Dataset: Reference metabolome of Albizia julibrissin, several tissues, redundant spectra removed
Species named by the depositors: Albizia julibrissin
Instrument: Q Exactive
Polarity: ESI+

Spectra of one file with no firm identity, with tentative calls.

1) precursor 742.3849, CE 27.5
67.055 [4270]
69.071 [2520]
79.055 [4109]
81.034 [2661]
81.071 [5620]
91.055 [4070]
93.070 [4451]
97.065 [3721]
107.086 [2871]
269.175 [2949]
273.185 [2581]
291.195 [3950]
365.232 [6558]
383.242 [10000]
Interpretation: C33H60NO17+; most likely C33H56O17 as [M+NH4]+. No structure assigned.
Assigned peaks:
m/z 383.242 C21H35O6+
m/z 365.232 C21H33O5+
m/z 291.195 C18H27O3+
m/z 273.185 C18H25O2+
m/z 269.175 C15H25O4+
m/z 107.086 C8H11+
m/z 97.065 C6H9O+
m/z 93.070 C7H9+
m/z 91.055 C7H7+
m/z 81.071 C6H9+
m/z 81.034 C5H5O+
m/z 79.055 C6H7+
m/z 69.071 C5H9+
m/z 67.055 C5H7+

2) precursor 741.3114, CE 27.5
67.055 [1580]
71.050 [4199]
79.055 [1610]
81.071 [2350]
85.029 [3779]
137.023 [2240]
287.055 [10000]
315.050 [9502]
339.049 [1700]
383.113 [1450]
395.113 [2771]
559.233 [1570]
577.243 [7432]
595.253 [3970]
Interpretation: Tentative composition C39H49O14+.
Assigned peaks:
m/z 595.253 C33H39O10+
m/z 577.243 C33H37O9+
m/z 559.233 C33H35O8+
m/z 395.113 C22H19O7+
m/z 383.113 C21H19O7+
m/z 339.049 C18H11O7+
m/z 315.050 C16H11O7+
m/z 287.055 C15H11O6+
m/z 137.023 C7H5O3+
m/z 85.029 C4H5O2+
m/z 81.071 C6H9+
m/z 79.055 C6H7+
m/z 71.050 C4H7O+
m/z 67.055 C5H7+

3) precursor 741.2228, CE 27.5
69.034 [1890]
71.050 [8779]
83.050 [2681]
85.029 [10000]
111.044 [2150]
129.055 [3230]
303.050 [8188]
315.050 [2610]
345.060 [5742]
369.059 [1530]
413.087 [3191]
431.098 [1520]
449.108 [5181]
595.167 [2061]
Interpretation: Neutral losses: C6H10O4 to 595.167. Fragments with one fitting formula: 129.055 C6H9O3+, 111.044 C6H7O2+. No confident formula. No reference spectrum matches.

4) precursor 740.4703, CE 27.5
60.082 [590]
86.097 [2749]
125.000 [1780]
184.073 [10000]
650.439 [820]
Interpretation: Tentative formulas, best first: C36H71NO12P+ (69% of fragment height); C41H67NNaO9+ (69% of fragment height). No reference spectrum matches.

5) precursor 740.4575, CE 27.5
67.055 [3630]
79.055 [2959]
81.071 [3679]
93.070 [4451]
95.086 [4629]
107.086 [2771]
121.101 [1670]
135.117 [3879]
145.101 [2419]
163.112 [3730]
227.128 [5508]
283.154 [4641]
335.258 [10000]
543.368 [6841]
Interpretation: Tentative composition C39H66NO12+.
Assigned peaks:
m/z 543.368 C33H51O6+
m/z 335.258 C21H35O3+
m/z 283.154 C15H23O5+
m/z 227.128 C12H19O4+
m/z 163.112 C11H15O+
m/z 145.101 C11H13+
m/z 135.117 C10H15+
m/z 121.101 C9H13+
m/z 107.086 C8H11+
m/z 95.086 C7H11+
m/z 93.070 C7H9+
m/z 81.071 C6H9+
m/z 79.055 C6H7+
m/z 67.055 C5H7+

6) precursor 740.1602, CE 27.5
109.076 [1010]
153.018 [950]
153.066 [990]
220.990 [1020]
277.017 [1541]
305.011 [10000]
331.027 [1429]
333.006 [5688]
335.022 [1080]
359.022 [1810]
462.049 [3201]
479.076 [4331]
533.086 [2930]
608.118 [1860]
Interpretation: Neutral losses: C5H8O4 to 608.118. Fragments with one fitting formula: 153.066 C7H9N2O2+, 109.076 C6H9N2+. No confident formula. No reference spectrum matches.

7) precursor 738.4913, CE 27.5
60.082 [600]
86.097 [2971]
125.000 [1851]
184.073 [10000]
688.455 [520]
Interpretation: Tentative formulas, best first: C37H73NO11P+ (67% of fragment height). If C37H73NO11P+: fragments: 688.455 C36H67NO9P+, 184.073 C5H15NO4P+, 125.000 C2H6O4P+, 86.097 C5H12N+, 60.082 C3H10N+. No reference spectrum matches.

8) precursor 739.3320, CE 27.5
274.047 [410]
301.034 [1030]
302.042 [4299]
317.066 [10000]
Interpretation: Tentative formulas, best first: C40H51O13+ (94% of fragment height). Top candidate: [M+H]+ of C40H50O13. If C40H51O13+: fragments: 317.066 C16H13O7+, 301.034 C15H9O7+. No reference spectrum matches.

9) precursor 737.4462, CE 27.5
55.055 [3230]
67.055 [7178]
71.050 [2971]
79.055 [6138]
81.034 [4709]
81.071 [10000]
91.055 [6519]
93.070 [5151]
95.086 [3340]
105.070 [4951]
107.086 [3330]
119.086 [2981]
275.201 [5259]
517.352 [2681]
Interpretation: C40H65O12+; most likely C40H64O12 as [M+H]+. No structure assigned.
Assigned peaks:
m/z 517.352 C31H49O6+
m/z 275.201 C18H27O2+
m/z 119.086 C9H11+
m/z 107.086 C8H11+
m/z 105.070 C8H9+
m/z 95.086 C7H11+
m/z 93.070 C7H9+
m/z 91.055 C7H7+
m/z 81.071 C6H9+
m/z 81.034 C5H5O+
m/z 79.055 C6H7+
m/z 71.050 C4H7O+
m/z 67.055 C5H7+
m/z 55.055 C4H7+

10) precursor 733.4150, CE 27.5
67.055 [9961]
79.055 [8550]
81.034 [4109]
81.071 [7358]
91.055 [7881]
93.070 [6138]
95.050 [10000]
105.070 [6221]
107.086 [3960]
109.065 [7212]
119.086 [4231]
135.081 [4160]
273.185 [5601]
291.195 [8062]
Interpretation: Fragments with one fitting formula: 135.081 C9H11O+, 119.086 C9H11+, 109.065 C7H9O+, 107.086 C8H11+, 105.070 C8H9+, 95.050 C6H7O+, 93.070 C7H9+, 91.055 C7H7+. Often a marker: 91.055 (benzyl or tropylium); isomers are possible. No confident formula. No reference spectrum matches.

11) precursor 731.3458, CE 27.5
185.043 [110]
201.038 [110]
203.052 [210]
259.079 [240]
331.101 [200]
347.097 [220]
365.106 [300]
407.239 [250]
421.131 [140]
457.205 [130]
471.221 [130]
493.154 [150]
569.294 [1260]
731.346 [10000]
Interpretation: C33H56NaO16+; most likely C33H56O16 as [M+Na]+. No structure assigned.
Assigned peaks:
m/z 731.346 C33H56NaO16+ precursor
m/z 569.294 C27H46NaO11+
m/z 493.154 C18H30NaO14+
m/z 471.221 C21H36NaO10+
m/z 457.205 C20H34NaO10+
m/z 421.131 C15H26NaO12+
m/z 365.106 C12H22NaO11+
m/z 347.097 C14H19O10+
m/z 331.101 C12H20NaO9+
m/z 259.079 C9H16NaO7+
m/z 203.052 C6H12NaO6+
m/z 201.038 C6H10NaO6+
m/z 185.043 C6H10NaO5+

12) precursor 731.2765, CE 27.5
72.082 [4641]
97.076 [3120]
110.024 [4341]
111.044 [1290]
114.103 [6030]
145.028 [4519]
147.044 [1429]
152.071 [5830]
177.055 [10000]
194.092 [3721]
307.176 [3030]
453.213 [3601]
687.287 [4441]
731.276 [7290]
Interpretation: Neutral losses: CO2 to 687.287. Fragments with one fitting formula: 152.071 C8H10NO2+, 114.103 C5H12N3+, 111.044 C6H7O2+, 110.024 C5H4NO2+, 97.076 C5H9N2+. No confident formula. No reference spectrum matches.

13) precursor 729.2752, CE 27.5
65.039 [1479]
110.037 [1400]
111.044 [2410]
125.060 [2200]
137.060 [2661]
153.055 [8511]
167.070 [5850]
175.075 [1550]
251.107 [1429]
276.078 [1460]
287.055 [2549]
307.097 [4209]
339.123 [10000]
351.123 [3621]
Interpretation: Tentative composition C37H45O15+.
Assigned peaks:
m/z 351.123 C21H19O5+
m/z 339.123 C20H19O5+
m/z 307.097 C19H15O4+
m/z 287.055 C15H11O6+
m/z 276.078 C18H12O3+•
m/z 251.107 C17H15O2+
m/z 175.075 C11H11O2+
m/z 167.070 C9H11O3+
m/z 153.055 C8H9O3+
m/z 137.060 C8H9O2+
m/z 125.060 C7H9O2+
m/z 111.044 C6H7O2+
m/z 110.037 C6H6O2+•
m/z 65.039 C5H5+

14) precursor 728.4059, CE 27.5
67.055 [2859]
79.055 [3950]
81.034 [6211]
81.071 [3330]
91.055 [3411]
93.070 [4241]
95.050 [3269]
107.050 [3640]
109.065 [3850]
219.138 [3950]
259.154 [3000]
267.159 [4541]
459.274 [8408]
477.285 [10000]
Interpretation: Fragments with one fitting formula: 109.065 C7H9O+, 107.050 C7H7O+, 93.070 C7H9+, 91.055 C7H7+. Often a marker: 91.055 (benzyl or tropylium); isomers are possible. No confident formula. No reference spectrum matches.

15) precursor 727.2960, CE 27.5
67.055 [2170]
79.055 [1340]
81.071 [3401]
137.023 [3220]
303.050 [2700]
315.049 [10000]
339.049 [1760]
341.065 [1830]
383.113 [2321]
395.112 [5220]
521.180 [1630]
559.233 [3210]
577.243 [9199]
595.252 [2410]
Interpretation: No confident formula. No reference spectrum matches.

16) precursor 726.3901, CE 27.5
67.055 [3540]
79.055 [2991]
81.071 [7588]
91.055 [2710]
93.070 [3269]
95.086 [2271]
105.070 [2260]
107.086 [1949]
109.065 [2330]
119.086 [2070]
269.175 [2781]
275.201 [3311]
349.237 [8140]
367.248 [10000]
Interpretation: Fragments with one fitting formula: 119.086 C9H11+, 109.065 C7H9O+, 107.086 C8H11+, 105.070 C8H9+, 95.086 C7H11+, 93.070 C7H9+, 91.055 C7H7+. Often a marker: 91.055 (benzyl or tropylium); isomers are possible. No confident formula. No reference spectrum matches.

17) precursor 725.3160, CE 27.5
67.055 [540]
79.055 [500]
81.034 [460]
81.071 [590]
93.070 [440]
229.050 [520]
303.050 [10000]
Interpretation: [M+H]+ of C39H48O13; probably CCC=CCC=CCC=CCCCCCCCC(=O)OCC1OC(Oc2c(-c3ccc(O)c(O)c3)oc3cc(O)cc(O)c3c2=O)C(O)C(O)C1O or a near isomer.
Assigned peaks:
m/z 303.050 C15H11O7+
m/z 229.050 C13H9O4+
m/z 93.070 C7H9+
m/z 81.071 C6H9+
m/z 81.034 C5H5O+
m/z 79.055 C6H7+
m/z 67.055 C5H7+
Ranked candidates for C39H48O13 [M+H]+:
CCC=CCC=CCC=CCCCCCCCC(=O)OCC1OC(Oc2c(-c3ccc(O)c(O)c3)oc3cc(O)cc(O)c3c2=O)C(O)C(O)C1O (74%)
none of these (26%)

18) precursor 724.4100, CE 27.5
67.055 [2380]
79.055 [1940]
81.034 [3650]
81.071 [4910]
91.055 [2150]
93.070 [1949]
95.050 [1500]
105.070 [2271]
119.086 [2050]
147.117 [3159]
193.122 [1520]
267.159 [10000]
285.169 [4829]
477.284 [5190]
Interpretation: Fragments with one fitting formula: 147.117 C11H15+, 119.086 C9H11+, 105.070 C8H9+, 95.050 C6H7O+, 93.070 C7H9+, 91.055 C7H7+. Often a marker: 91.055 (benzyl or tropylium); isomers are possible. No confident formula. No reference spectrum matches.

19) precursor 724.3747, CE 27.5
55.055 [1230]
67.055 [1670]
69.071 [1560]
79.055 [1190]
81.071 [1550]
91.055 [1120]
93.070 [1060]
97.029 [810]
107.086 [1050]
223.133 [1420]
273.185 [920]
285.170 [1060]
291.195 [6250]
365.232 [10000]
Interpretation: C33H58NO16+; most likely C33H54O16 as [M+NH4]+. No structure assigned.
Assigned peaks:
m/z 365.232 C21H33O5+
m/z 291.195 C18H27O3+
m/z 285.170 C15H25O5+
m/z 273.185 C18H25O2+
m/z 223.133 C13H19O3+
m/z 107.086 C8H11+
m/z 97.029 C5H5O2+
m/z 93.070 C7H9+
m/z 91.055 C7H7+
m/z 81.071 C6H9+
m/z 79.055 C6H7+
m/z 69.071 C5H9+
m/z 67.055 C5H7+
m/z 55.055 C4H7+

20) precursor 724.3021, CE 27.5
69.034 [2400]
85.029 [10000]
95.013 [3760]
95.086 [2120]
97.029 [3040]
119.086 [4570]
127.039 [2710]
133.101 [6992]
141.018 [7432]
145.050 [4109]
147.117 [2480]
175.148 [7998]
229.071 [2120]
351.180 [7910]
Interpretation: Tentative composition C31H50NO18+.
Assigned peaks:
m/z 351.180 C19H27O6+
m/z 229.071 C10H13O6+
m/z 175.148 C13H19+
m/z 147.117 C11H15+
m/z 145.050 C6H9O4+
m/z 141.018 C6H5O4+
m/z 133.101 C10H13+
m/z 127.039 C6H7O3+
m/z 119.086 C9H11+
m/z 97.029 C5H5O2+
m/z 95.086 C7H11+
m/z 95.013 C5H3O2+
m/z 85.029 C4H5O2+
m/z 69.034 C4H5O+

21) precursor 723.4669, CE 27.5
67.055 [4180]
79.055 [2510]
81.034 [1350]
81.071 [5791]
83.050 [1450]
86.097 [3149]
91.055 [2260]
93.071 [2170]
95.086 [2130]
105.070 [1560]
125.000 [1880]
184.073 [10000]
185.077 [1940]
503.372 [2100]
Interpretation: Fragments with one fitting formula: 105.070 C8H9+, 95.086 C7H11+, 91.055 C7H7+, 83.050 C5H7O+. Often a marker: 91.055 (benzyl or tropylium); isomers are possible. No confident formula. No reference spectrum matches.

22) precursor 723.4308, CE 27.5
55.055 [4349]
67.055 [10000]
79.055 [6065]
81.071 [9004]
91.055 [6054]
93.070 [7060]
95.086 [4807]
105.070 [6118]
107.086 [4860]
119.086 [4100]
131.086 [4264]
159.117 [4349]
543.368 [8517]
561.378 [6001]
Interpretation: Neutral losses: C6H10O5 to 561.378, C6H12O6 to 543.368. Fragments with one fitting formula: 159.117 C12H15+, 131.086 C10H11+, 119.086 C9H11+, 107.086 C8H11+, 105.070 C8H9+, 95.086 C7H11+, 93.070 C7H9+, 79.055 C6H7+. No confident formula. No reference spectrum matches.

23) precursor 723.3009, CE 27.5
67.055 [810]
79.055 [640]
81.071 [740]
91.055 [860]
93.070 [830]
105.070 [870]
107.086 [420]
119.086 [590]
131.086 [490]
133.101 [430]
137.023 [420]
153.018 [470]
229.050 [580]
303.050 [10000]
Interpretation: Tentative formulas, best first: C39H47O13+ (78% of fragment height). Top candidate: [M+H]+ of C39H46O13. If C39H47O13+: fragments: 303.050 C15H11O7+, 229.050 C13H9O4+, 153.018 C7H5O4+, 137.023 C7H5O3+, 133.101 C10H13+, 131.086 C10H11+, 119.086 C9H11+, 107.086 C8H11+, 105.070 C8H9+, 93.070 C7H9+, 91.055 C7H7+, 81.071 C6H9+, 79.055 C6H7+, 67.055 C5H7+. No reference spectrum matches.

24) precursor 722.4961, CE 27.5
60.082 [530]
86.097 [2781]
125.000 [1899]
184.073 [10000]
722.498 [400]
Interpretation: A weak lead: PC 29:1;O2, C37H72NO10P, [M+H]+.
Assigned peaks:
m/z 722.498 C37H73NO10P+ precursor
m/z 184.073 C5H15NO4P+
m/z 125.000 C2H6O4P+
m/z 86.097 C5H12N+
m/z 60.082 C3H10N+

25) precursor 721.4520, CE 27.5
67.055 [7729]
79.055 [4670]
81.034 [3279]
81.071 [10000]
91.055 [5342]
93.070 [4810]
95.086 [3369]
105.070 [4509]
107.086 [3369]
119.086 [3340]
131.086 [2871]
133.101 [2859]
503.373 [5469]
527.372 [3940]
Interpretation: Tentative composition C40H65O11+.
Assigned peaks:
m/z 527.372 C33H51O5+
m/z 503.373 C31H51O5+
m/z 133.101 C10H13+
m/z 131.086 C10H11+
m/z 119.086 C9H11+
m/z 107.086 C8H11+
m/z 105.070 C8H9+
m/z 95.086 C7H11+
m/z 93.070 C7H9+
m/z 91.055 C7H7+
m/z 81.071 C6H9+
m/z 81.034 C5H5O+
m/z 79.055 C6H7+
m/z 67.055 C5H7+

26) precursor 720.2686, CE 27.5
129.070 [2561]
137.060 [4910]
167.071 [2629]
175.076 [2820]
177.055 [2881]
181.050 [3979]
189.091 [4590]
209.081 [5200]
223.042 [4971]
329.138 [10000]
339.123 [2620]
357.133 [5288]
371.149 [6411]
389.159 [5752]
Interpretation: Fragments with one fitting formula: 167.071 C9H11O3+, 137.060 C8H9O2+, 129.070 C10H9+. Tentative formulas, best first: C31H46NO18+ (100% of fragment height). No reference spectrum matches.

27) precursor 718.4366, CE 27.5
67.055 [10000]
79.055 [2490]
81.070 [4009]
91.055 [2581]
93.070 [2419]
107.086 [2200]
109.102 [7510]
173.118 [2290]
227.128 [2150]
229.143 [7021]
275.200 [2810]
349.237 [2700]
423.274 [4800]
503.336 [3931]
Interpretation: C36H64NO13+; most likely C36H60O13 as [M+NH4]+. No structure assigned.
Assigned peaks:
m/z 423.274 C24H39O6+
m/z 349.237 C21H33O4+
m/z 275.200 C18H27O2+
m/z 229.143 C12H21O4+
m/z 227.128 C12H19O4+
m/z 173.118 C9H17O3+
m/z 109.102 C8H13+
m/z 107.086 C8H11+
m/z 93.070 C7H9+
m/z 91.055 C7H7+
m/z 81.070 C6H9+
m/z 79.055 C6H7+
m/z 67.055 C5H7+

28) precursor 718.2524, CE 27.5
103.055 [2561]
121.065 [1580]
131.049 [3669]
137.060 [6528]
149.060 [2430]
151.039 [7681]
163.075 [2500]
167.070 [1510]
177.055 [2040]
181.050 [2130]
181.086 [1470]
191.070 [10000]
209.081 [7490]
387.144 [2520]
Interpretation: Tentative formulas, best first: C29H45NNaO18+ (100% of fragment height). Top candidate: [M+Na]+ of C29H45NO18. If C29H45NNaO18+: fragments: 387.144 C21H23O7+, 209.081 C11H13O4+, 191.070 C11H11O3+, 181.086 C10H13O3+, 181.050 C9H9O4+, 177.055 C10H9O3+, 167.070 C9H11O3+, 163.075 C10H11O2+, 151.039 C8H7O3+, 149.060 C9H9O2+, 137.060 C8H9O2+, 131.049 C9H7O+, 121.065 C8H9O+, 103.055 C8H7+. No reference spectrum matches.

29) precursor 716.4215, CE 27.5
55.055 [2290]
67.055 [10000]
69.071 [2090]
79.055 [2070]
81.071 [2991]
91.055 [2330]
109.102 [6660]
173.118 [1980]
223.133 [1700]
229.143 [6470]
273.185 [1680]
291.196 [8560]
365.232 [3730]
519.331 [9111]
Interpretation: Tentative composition C36H62NO13+.
Assigned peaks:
m/z 519.331 C30H47O7+
m/z 365.232 C21H33O5+
m/z 291.196 C18H27O3+
m/z 273.185 C18H25O2+
m/z 229.143 C12H21O4+
m/z 223.133 C13H19O3+
m/z 173.118 C9H17O3+
m/z 109.102 C8H13+
m/z 91.055 C7H7+
m/z 81.071 C6H9+
m/z 79.055 C6H7+
m/z 69.071 C5H9+
m/z 67.055 C5H7+
m/z 55.055 C4H7+
